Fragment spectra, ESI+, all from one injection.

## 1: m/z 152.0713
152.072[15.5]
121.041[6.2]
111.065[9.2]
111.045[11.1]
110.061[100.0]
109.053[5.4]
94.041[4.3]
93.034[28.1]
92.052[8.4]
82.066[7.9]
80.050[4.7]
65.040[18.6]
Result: Likely Acetaminophen, CC(=O)Nc1ccc(O)cc1 (C8H9NO2, [M+H]+). Estimated probability 0.89. Observed at 42 s.
Candidates for C8H9NO2 [M+H]+, with the chance of each: Acetaminophen, CC(=O)Nc1ccc(O)cc1, p=0.89; not listed, p=0.11
Peaks: 80.050 C5H6N+ loss of C3H4O2; 82.066 C5H8N+ loss of C3H2O2; 93.034 C6H5O+ (*c1ccc(O)cc1); 110.061 C6H8NO+ loss of C2H2O; 111.045 C6H7O2+ loss of C2H3N; 152.072 C8H10NO2+ precursor

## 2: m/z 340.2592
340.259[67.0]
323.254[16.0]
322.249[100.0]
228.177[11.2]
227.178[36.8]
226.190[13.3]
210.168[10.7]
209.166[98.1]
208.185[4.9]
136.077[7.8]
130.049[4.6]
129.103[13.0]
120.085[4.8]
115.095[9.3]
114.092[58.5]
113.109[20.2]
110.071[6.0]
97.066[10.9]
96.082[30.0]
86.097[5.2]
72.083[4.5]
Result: Likely O=C1CCCCCNC(=O)CCCCCNC(=O)CCCCCN1 (C18H33N3O3, [M+H]+). Class: Lactams. Estimated probability 0.73. Observed at 170 s.
Candidates for C18H33N3O3 [M+H]+, with the chance of each: O=C1CCCCCNC(=O)CCCCCNC(=O)CCCCCN1, p=0.73; not listed, p=0.27
Peaks: 86.097 C5H12N+; 96.082 C6H10N+; 97.066 C6H9O+; 113.109 C6H13N2+; 114.092 C6H12NO+; 129.103 C6H13N2O+; 209.166 C12H21N2O+; 228.177 C16H22N+; 322.249 C18H32N3O2+ loss of H2O; 340.259 C18H34N3O3+ precursor

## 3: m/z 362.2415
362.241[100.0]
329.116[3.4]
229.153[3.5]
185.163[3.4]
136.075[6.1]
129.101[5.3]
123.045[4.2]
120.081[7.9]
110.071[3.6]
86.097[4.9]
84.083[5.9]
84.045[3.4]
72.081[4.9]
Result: Likely O=C1CCCCCNC(=O)CCCCCNC(=O)CCCCCN1 (C18H33N3O3, [M+Na]+). Class: Lactams. Another ion of the same compound would help confirm this. Estimated probability 0.70. Observed at 173 s.
Peaks: 72.081 C4H10N+; 84.045 C4H6NO+; 86.097 C5H12N+; 110.071 C5H8N3+; 120.081 C8H10N+; 123.045 C7H7O2+; 229.153 C9H22N2NaO3+; 362.241 C18H33N3NaO3+ precursor

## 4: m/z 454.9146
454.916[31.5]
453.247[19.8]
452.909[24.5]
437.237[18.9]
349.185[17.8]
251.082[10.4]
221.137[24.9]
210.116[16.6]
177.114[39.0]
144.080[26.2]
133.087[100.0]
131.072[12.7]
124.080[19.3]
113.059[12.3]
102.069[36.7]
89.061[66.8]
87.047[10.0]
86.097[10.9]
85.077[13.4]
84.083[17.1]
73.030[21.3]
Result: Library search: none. No confident formula. Small ions: 133.087 C6H13O3+, 86.097 C5H12N+, 85.077 C4H9N2+, 73.030 C3H5O2+. Possible markers: 133.087 (polyethylene glycol unit). Observed at 255 s.

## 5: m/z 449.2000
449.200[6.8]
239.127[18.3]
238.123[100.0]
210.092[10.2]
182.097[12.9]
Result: Likely NC(=O)C(CCN1CCC(O)(c2ccc(Cl)cc2)CC1)(c1ccccc1)c1ccccc1 (C27H29ClN2O2, [M+H]+). Class: Benzene and substituted derivatives. Estimated probability 0.79. Observed at 272 s.
Candidates for C27H29ClN2O2 [M+H]+, with the chance of each: NC(=O)C(CCN1CCC(O)(c2ccc(Cl)cc2)CC1)(c1ccccc1)c1ccccc1, p=0.79; not listed, p=0.21
Peaks: 182.097 C13H12N+; 210.092 C14H12NO+ (*C(C(N)=O)(c1ccccc1)c1ccccc1); 238.123 C16H16NO+ (*CCC(C(N)=O)(c1ccccc1)c1ccccc1); 449.200 C27H30ClN2O2+ precursor

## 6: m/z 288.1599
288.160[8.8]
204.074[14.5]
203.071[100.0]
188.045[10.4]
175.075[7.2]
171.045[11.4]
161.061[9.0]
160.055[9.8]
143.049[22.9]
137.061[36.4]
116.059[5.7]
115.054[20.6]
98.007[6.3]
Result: Best ion formula, uncertain: C17H22NO3+. The call may need more than this one scan. Estimated probability 0.61. Observed at 291 s.
Peaks: 115.054 C9H7+; 137.061 C8H9O2+; 161.061 C10H9O2+; 171.045 C11H7O2+; 203.071 C12H11O3+ loss of C5H11N; 288.160 C17H22NO3+ precursor

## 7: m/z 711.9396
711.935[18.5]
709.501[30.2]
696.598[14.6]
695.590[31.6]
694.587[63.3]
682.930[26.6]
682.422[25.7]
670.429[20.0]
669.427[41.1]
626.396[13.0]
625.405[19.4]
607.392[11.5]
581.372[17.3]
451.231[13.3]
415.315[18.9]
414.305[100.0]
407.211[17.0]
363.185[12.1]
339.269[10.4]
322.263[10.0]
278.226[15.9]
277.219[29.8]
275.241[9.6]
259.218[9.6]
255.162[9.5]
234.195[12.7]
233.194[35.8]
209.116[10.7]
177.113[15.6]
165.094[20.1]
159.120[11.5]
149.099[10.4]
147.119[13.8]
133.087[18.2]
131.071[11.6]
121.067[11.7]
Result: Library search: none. No confident formula. Small ions: 133.087 C6H13O3+, 131.071 C6H11O3+. Possible markers: 133.087 (polyethylene glycol unit). Observed at 534 s.

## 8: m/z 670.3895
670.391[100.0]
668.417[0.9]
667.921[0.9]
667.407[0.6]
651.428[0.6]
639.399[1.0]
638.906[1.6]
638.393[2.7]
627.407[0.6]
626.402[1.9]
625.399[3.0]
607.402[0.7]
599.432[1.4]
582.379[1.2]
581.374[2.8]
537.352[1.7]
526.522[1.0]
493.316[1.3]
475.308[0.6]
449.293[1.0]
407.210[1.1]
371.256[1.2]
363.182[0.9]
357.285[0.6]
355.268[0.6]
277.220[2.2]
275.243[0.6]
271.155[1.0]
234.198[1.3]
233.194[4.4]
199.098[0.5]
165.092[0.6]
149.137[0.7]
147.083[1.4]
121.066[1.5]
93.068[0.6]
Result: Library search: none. No confident formula. Losses from the precursor: CO2 to 626.402. Small ions: 121.066 C8H9O+. Observed at 537 s.

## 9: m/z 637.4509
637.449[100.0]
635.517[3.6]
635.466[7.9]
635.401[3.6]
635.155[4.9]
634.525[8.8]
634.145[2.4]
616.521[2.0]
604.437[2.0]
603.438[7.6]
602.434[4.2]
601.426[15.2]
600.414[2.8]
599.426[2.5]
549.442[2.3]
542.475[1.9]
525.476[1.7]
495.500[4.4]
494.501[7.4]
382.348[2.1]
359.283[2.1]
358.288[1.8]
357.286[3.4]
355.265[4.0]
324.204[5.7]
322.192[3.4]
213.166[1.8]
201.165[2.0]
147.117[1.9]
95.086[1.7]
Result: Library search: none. No confident formula. Small ions: 147.117 C11H15+, 95.086 C7H11+. Observed at 568 s.

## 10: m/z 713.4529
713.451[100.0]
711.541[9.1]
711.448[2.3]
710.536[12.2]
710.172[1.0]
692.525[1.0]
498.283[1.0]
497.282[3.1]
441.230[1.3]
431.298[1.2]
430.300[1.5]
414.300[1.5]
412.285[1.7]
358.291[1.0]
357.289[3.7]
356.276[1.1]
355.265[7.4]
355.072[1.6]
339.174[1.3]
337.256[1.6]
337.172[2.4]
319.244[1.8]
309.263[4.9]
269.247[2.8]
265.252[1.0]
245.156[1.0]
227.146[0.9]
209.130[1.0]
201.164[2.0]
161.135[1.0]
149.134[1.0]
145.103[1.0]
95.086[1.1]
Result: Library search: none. No confident formula. Small ions: 149.134 C11H17+, 95.086 C7H11+. Observed at 607 s.

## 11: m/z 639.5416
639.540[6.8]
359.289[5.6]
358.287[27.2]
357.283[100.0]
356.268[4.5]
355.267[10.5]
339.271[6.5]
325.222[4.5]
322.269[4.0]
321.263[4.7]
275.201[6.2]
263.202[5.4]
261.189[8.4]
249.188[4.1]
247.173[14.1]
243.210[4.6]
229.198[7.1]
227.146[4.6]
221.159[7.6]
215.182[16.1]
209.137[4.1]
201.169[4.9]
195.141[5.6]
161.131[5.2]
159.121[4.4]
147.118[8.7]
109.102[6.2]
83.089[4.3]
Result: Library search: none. No confident formula. Small ions: 147.118 C11H15+, 109.102 C8H13+. Observed at 628 s.

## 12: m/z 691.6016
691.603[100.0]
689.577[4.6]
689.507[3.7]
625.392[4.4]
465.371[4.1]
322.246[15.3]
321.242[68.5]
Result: Likely formula C45H80O3 ([M+Na]+, ion C45H80NaO3+). Class: Steroids and steroid derivatives. Estimated probability 0.73. Observed at 693 s.
Candidates for C45H80O3 [M+Na]+, with the chance of each: CCCCCCC(O)CC=CCCCCCCCC(=O)OC1CCC2(C)C(CCC3C2CCC2(C)C(C(C)CCCC(C)C)CCC32)C1 (in silico), p=0.12; CCCCCCC(CCCCCCCCCCC(=O)O)OC1CCC2(C)C(=CCC3C2CCC2(C)C(C(C)CCCC(C)C)CCC32)C1, p=0.04; CCCCCCC(O)CC=CCCCCCCCC(=O)OCC(C)CCCC(C)C1CCC2C3CCC4CCCCC4(C)C3CCC12C (in silico), p=0.03; not listed, p=0.81
Peaks: 321.242 C18H34NaO3+; 465.371 C30H50NaO2+; 691.603 C45H80NaO3+ precursor

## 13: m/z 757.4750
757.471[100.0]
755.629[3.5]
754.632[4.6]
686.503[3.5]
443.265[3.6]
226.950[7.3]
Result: Best ion formula, uncertain: C38H70NaO13+. Another ion of the same compound would help confirm this. Observed at 725 s.

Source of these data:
Sample origin: Homo sapiens
Instrument: maXis
Preparation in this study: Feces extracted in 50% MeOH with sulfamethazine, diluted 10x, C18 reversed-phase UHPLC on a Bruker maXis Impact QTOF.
This injection: treatment: with buffer; clinical group: HIV infection with opioid and methamphetamine addiction; extract: 50% methanol; material: feces; method: C18 RP-UHPLC, Bruker maXis Impact
Title: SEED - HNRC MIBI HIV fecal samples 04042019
Tags: CMI, SEED, HIV, fecal, Human
